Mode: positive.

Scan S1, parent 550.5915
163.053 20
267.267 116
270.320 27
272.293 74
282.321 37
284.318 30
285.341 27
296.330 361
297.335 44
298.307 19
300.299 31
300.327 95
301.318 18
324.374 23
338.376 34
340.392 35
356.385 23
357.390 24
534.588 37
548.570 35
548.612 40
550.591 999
Ion formula probably C37H76NO+. This scan alone may not settle the call. Eluted at 672 s.

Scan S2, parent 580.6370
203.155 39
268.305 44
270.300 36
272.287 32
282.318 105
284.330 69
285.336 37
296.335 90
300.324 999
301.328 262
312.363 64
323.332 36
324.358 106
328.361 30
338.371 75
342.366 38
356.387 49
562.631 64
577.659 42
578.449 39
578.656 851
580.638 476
Ion formula probably C39H82NO+. This scan alone may not settle the call. Eluted at 663 s.

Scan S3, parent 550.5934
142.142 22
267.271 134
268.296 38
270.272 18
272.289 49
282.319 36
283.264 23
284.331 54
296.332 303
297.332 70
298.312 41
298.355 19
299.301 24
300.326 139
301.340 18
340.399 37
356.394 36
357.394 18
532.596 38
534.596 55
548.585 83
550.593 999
Ion formula probably C37H76NO+. Eluted at 668 s.

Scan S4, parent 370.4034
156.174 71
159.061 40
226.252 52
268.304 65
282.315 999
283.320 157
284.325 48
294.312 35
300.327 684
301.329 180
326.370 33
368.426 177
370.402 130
Ion formula probably C24H52NO+. This scan alone may not settle the call. Eluted at 675 s.
Peak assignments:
226.252: C15H32N+
282.315: C19H40N+ (loss of C5H12O)
300.327: C19H42NO+ (loss of C5H10)
370.402: precursor

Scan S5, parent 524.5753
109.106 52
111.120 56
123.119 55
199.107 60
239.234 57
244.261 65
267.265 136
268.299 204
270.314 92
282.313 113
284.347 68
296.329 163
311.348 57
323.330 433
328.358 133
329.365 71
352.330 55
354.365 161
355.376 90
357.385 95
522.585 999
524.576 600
Ion formula probably C35H74NO+. This scan alone may not settle the call. Eluted at 668 s.

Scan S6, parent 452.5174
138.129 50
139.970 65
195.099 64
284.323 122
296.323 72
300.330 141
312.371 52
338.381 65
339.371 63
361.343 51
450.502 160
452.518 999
Ion formula probably C31H66N+. Eluted at 675 s.

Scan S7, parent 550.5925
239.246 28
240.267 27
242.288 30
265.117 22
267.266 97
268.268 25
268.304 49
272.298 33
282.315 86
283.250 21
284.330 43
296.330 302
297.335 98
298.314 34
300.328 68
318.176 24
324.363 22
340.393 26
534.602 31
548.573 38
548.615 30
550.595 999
Ion formula probably C37H76NO+. This scan alone may not settle the call. Eluted at 667 s.
Peak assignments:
282.315: C19H40N+
296.330: C20H42N+
300.328: C19H42NO+
324.363: C22H46N+
340.393: C23H50N+
550.595: precursor

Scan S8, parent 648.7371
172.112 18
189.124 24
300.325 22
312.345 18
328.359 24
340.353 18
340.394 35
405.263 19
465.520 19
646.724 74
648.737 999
Ion formula probably C45H94N+. Eluted at 662 s.

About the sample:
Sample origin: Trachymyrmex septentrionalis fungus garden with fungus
Mass spectrometer: maXis
Method: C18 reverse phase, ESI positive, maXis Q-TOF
Strain: JKS1884
Material: fungus garden
Extract: dichloromethane-methanol 2:1
Study: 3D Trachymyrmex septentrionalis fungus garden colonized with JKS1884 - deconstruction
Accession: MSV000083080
